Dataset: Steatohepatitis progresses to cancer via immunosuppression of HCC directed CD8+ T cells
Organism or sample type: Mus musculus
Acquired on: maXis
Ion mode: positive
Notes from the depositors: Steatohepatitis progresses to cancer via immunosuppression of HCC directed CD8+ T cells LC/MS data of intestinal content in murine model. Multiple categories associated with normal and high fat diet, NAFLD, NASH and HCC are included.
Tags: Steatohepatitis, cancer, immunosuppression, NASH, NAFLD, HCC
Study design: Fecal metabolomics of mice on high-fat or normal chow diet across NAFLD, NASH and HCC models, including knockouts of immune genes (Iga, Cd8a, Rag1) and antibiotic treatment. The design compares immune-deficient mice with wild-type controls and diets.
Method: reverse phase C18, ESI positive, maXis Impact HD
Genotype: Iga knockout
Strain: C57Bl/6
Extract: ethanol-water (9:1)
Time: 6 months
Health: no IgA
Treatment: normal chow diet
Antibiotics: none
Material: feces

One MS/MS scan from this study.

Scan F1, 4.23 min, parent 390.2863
(86.0598) 0.076 C4H8NO+
(104.0697) 0.526 C4H10NO2+
(185.1295) 0.068
(204.1591) 0.249 C10H22NO3+
(276.1826) 0.092
(293.2306) 0.067 C15H33O5+
(353.2406) 0.086
(388.1998) 0.066
(388.2711) 0.076
(390.2864) 1.000 C20H40NO6+ (precursor)
Call: Best ion formula, uncertain: C20H40NO6+. Confidence 0.57.
